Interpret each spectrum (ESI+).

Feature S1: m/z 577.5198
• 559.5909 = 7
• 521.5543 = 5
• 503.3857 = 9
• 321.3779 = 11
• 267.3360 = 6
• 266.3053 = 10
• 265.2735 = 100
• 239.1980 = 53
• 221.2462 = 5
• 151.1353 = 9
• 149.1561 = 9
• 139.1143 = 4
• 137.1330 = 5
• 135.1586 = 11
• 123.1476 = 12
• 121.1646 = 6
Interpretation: Ion formula C37H69O4+; adduct and structure open. A better scan would help confirm this. Some main peaks are unassigned, so the spectrum may be mixed. Observed at 21.3 min.

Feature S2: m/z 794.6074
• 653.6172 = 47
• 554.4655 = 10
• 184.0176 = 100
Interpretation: Best ion formula, uncertain: C46H85NO7P+. Observed at 21.3 min.

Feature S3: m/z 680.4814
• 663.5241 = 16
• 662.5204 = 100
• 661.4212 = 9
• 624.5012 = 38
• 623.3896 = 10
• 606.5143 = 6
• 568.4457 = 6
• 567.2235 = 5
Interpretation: Best ion formula, uncertain: C42H67NO4P+. Another ion of the same compound would help confirm this. Some main peaks are unassigned, so the spectrum may be mixed. Observed at 21.5 min.

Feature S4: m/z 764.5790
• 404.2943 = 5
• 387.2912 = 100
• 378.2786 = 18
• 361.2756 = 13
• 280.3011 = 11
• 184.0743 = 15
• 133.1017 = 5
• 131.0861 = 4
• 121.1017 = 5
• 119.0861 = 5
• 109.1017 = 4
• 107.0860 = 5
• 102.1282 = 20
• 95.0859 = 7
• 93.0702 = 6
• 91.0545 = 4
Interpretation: By mass alone: 121.1017 C9H13+, 119.0861 C9H11+, 102.1282 C6H16N+, 95.0859 C7H11+, 93.0702 C7H9+. Formula: undetermined. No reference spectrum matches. Observed at 21.5 min.

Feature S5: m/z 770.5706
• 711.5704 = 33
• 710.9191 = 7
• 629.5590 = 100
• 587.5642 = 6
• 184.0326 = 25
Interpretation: Best ion formula, uncertain: C43H81NO8P+. Observed at 21.6 min.

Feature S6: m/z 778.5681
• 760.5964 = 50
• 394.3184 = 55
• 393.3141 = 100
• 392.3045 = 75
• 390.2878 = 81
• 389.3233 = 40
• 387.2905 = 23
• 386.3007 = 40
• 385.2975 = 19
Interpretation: Best ion formula, uncertain: C45H79NO7P+. The selected precursor is its M+2 isotope peak. Observed at 21.8 min.

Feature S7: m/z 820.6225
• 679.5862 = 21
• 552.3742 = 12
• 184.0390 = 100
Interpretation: Best ion formula, uncertain: C48H87NO7P+. A better scan would help confirm this. Observed at 21.8 min.

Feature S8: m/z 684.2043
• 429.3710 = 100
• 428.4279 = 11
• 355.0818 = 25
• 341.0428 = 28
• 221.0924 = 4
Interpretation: Reads as siloxane background ion. A better scan would help confirm this. Observed at 21.9 min.

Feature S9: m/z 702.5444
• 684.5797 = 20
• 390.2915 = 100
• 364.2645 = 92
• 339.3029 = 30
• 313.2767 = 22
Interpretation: Best ion formula, uncertain: C39H77NO7P+. Observed at 22.0 min.
Peaks:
- 364.2645 C25H34NO+
- 313.2767 C22H35N+•

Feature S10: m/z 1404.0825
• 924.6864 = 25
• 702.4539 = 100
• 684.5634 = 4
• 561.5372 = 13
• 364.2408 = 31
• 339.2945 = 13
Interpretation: Best ion formula, uncertain: C78H153N2O14P2+. Another ion of the same compound would help confirm this. Some main peaks are unassigned, so the spectrum may be mixed. Observed at 22.1 min.

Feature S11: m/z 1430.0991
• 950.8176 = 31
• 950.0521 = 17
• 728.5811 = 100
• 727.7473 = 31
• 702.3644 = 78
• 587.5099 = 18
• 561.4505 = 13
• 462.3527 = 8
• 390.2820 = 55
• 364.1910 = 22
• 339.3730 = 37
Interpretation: Best ion formula, uncertain: C78H156N2NaO14P2+. Another ion of the same compound would help confirm this. Some main peaks are unassigned, so the spectrum may be mixed. Observed at 22.1 min.

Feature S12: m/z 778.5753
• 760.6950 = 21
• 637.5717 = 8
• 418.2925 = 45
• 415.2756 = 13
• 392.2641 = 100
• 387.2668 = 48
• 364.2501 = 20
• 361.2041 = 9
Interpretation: Ion formula C45H81NO7P+; adduct and structure open. Class: Glycerophospholipids. A better scan would help confirm this. Observed at 22.1 min.
Peaks:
- 637.5717 C40H78O3P+ (C5H3NO4 lost)
- 387.2668 C21H40O4P+
- 364.2501 C21H34NO4+

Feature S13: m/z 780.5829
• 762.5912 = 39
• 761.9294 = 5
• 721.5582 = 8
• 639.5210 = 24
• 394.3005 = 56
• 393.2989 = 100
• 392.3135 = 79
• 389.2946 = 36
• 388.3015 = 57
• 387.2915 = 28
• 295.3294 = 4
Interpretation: Best ion formula, uncertain: C45H81NO7P+. The selected precursor is its M+2 isotope peak. Observed at 22.2 min.

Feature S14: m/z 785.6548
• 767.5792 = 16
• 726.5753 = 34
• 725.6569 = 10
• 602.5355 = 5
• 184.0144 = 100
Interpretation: Probably SM 40:2;O2, C45H89N2O6P, as [M+H]+. A better scan would help confirm this. Observed at 22.3 min.

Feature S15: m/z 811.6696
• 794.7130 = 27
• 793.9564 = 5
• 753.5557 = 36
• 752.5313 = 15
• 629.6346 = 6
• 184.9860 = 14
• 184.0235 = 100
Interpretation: Best ion formula, uncertain: C47H92N2O6P+. A better scan would help confirm this. Observed at 22.5 min.

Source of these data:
Species: Homo sapiens
Acquired on: LTQ Orbitrap Velos
Sample: strain: HEK293T-ACE2; time: 24 h; treatment: SARS-CoV-2 infection (USA-WA1/2020); material: cells
Data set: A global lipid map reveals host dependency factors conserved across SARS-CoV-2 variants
